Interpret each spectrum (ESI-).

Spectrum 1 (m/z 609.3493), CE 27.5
[59.0138,100] C2H3O2- / [61.9884,30] / [71.0139,46] C3H3O2- / [85.0295,27] C4H5O2- / [89.0245,25] C3H5O3- / [101.0247,23] C4H5O3- / [113.0247,24] C5H5O3- / [149.0249,20] C8H5O3- / [164.0483,17] C9H8O3-• / [175.0040,21] / [177.0196,19] C9H5O4- / [190.0273,52] C10H6O4-• / [205.0508,36] C11H9O4- / [211.1339,98] C12H19O3- / [221.0817,14] C12H13O4- / [223.0612,37] C11H11O5- / [265.0721,52] C13H13O6- / [271.0247,13] / [295.0867,16] / [297.0407,28] / [300.0272,20] / [325.0937,23] C15H17O8- / [327.0517,13] / [349.1199,16] / [361.2966,13] C20H41O5- / [395.0777,17] / [397.1346,47] C15H25O12- / [415.0840,14] / [415.1456,19] C15H27O13- / [425.0873,14] / [429.0994,22] / [457.0924,13] / [489.1208,32] / [505.3386,65] C26H49O9- / [519.1292,14] / [523.3475,24]
What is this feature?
Best ion formula, uncertain: C29H53O13-. Estimated probability 0.57.

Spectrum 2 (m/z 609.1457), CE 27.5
[59.0138,8] C2H3O2- / [71.0136,3] / [101.0244,3] / [133.0293,11] C8H5O2- / [175.0033,3] / [175.0397,3] / [191.0552,2] / [284.0318,5] / [285.0407,10] C15H9O6- / [297.0405,19] C16H9O6- / [298.0480,71] C16H10O6-• / [299.0547,11] / [309.0403,34] C17H9O6- / [311.0560,4] C17H11O6- / [325.0353,3] C17H9O7- / [327.0504,32] / [330.0374,5] / [338.0427,3] / [339.0506,11] C18H11O7- / [341.0657,3] / [351.0505,4] / [357.0618,12] C18H13O8- / [369.0619,6] C19H13O8- / [429.0822,30] C21H17O10- / [447.0916,4] / [489.1037,30] C23H21O12- / [490.1089,3] / [519.1152,3] / [591.1374,2] / [609.1458,100] C27H29O16- precursor
Best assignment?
[M-H]- of C27H30O16; probably 2''-O-Galactopyranosylorientin, O=c1cc(-c2ccc(O)c(O)c2)oc2c(C3OC(CO)C(O)C(O)C3OC3OC(CO)C(O)C(O)C3O)c(O)cc(O)c12 or a near isomer. Estimated probability 0.79.
Chance of each structure for C27H30O16 [M-H]-: 2''-O-Galactopyranosylorientin, O=c1cc(-c2ccc(O)c(O)c2)oc2c(C3OC(CO)C(O)C(O)C3OC3OC(CO)C(O)C(O)C3O)c(O)cc(O)c12, p=0.31 | Meloside L, O=c1cc(-c2ccc(O)c(O)c2)oc2cc(O)c(C3OC(CO)C(O)C(O)C3OC3OC(CO)C(O)C(O)C3O)c(O)c12, p=0.20 | none of these, p=0.49

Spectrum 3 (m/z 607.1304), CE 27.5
[87.0090,5] C3H3O3- / [121.0296,100] C7H5O2- / [125.0246,3] / [253.0354,37] C11H9O7-
Best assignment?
Best ion formula, uncertain: C27H27O16-. Estimated probability 0.74.

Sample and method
Species named by the depositors: Tamarindus indica
Acquired on: Q Exactive
Dataset: Reference metabolome of Tamarindus indica, several tissues, redundant spectra removed
